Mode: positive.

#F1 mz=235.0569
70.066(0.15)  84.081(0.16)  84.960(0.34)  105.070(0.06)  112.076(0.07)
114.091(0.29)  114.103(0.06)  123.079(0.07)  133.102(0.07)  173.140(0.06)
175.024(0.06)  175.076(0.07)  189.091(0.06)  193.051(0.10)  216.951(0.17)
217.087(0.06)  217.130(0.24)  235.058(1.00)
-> By mass alone: 105.070 C8H9+. tR 56 s.

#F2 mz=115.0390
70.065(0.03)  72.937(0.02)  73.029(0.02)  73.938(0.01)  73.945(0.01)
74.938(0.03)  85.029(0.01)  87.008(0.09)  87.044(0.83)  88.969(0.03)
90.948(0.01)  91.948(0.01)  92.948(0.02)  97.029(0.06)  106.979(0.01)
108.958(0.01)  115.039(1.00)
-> C5H7O3+; most likely C5H6O3 as [M+H]+. No structure assigned. Confidence 0.89. tR 62 s.
Candidates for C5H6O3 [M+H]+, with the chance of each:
0.10 2,3-dihydro-1,4-dioxepin-5-one, O=C1C=COCCO1
0.03 2H-pyran-4,5-diol, OC1=CCOC=C1O
0.87 something else

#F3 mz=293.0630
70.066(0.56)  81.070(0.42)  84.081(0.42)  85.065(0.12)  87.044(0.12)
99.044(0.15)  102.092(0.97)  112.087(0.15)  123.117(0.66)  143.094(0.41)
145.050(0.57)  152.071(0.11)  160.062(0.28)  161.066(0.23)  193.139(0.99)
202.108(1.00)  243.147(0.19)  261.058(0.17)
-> By mass alone: 145.050 C6H9O4+, 102.092 C5H12NO+, 84.081 C5H10N+, 81.070 C6H9+, 70.066 C4H8N+. Possible markers: 84.081 (lysine or pipecolate immonium), 70.066 (proline immonium). tR 72 s.

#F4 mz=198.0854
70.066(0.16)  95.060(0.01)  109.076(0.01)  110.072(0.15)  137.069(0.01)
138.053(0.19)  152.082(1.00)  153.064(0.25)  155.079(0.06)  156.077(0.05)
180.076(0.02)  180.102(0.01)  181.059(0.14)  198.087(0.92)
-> Neutral losses: NH3 to 181.059, CH3NO to 153.064. By mass alone: 156.077 C6H10N3O2+, 70.066 C4H8N+. Possible markers: 70.066 (proline immonium). tR 66 s.

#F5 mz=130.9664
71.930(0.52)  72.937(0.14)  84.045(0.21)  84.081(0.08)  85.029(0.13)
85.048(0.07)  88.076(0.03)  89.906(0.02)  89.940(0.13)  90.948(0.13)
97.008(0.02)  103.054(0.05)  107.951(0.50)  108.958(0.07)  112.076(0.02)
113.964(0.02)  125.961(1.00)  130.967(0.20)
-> Likely inorganic or metal-containing ion. Confidence 0.80. tR 58 s.

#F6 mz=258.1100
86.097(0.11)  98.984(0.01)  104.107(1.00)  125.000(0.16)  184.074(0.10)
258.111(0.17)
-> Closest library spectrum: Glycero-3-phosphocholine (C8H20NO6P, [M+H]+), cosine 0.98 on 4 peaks; too weak to name it. Candidate ion formulas, none certain: C8H21NO6P+ (score 0.70, explains 100%); C10H21KNO4+ (score 0.11, explains 100%); C13H17NNaO3+ (score 0.08, explains 100%). By mass alone: 104.107 C5H14NO+, 86.097 C5H12N+. Possible markers: 104.107 (choline). tR 67 s.

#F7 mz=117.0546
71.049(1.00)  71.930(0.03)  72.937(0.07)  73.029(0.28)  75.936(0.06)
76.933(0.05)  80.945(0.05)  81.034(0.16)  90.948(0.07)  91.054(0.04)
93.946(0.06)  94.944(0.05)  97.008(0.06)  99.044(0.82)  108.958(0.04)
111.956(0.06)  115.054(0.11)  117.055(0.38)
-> Main product ions: 99.044 C5H7O2+, 81.034 C5H5O+, 73.029 C3H5O2+, 71.049 C4H7O+. C5H9O3+; most likely C5H8O3 as [M+H]+. No structure assigned. Confidence 0.73. tR 62 s.

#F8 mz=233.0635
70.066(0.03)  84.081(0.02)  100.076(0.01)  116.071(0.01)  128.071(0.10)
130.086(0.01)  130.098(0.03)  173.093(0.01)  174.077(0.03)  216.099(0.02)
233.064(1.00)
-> By mass alone: 128.071 C6H10NO2+, 70.066 C4H8N+. Possible markers: 70.066 (proline immonium). tR 68 s.

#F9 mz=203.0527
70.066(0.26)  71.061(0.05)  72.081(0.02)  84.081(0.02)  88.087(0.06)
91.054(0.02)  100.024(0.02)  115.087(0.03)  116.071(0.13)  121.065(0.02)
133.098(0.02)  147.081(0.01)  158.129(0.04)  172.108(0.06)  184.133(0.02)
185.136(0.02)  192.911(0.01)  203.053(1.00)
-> By mass alone: 91.054 C7H7+, 71.061 C3H7N2+. tR 60 s.

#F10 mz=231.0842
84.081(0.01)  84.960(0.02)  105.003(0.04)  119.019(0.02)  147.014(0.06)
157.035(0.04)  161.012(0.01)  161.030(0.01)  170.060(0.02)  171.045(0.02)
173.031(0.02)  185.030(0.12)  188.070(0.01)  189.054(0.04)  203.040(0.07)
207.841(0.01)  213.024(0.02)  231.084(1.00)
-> By mass alone: 84.081 C5H10N+. tR 54 s.

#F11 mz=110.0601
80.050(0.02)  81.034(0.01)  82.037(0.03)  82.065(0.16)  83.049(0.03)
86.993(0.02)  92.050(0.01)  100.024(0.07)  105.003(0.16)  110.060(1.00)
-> Composition C6H8NO+; not identified further. tR 60 s.

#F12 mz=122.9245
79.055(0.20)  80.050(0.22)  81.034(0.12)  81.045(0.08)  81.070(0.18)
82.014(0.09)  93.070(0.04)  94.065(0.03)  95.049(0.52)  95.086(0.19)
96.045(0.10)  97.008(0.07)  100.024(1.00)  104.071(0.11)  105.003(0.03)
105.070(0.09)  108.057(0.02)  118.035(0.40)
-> No annotation. tR 55 s.

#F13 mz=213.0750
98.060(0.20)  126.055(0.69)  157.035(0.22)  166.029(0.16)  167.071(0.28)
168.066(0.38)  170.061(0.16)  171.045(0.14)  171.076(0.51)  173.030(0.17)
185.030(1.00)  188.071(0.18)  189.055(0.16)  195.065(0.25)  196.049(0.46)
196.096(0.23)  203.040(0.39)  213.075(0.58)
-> Tentative composition C9H10N4NaO+. A better scan would help confirm this. tR 54 s.

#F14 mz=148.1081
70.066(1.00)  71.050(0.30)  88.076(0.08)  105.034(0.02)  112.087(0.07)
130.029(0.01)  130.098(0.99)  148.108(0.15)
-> Fragments: 130.098 C5H12N3O+, 70.066 C4H8N+. [M+H]+ of C5H13N3O2, probably 2-(4,4-dihydroxybutyl)guanidine, NC(N)=NCCCC(O)O. Confidence 0.72. tR 65 s.
Candidates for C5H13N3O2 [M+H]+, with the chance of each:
0.72 2-(4,4-dihydroxybutyl)guanidine, NC(N)=NCCCC(O)O
0.28 something else

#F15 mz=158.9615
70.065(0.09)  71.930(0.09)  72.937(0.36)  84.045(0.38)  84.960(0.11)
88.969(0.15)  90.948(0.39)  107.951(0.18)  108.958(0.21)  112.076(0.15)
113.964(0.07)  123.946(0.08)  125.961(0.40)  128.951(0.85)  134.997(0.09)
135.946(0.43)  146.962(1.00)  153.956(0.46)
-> Likely inorganic or metal-containing ion. Confidence 0.80. tR 61 s.

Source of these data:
Organism: Solanum lycopersicum
MS platform: Q Exactive
Study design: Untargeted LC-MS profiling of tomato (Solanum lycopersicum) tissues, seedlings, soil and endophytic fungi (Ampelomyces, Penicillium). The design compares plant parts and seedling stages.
Extract: methanol-water (1:1)
Method: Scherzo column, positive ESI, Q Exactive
Material: Seed
Project: Tomato Endophyte Positive Mode
Keywords: Tomato, Endophyte
MassIVE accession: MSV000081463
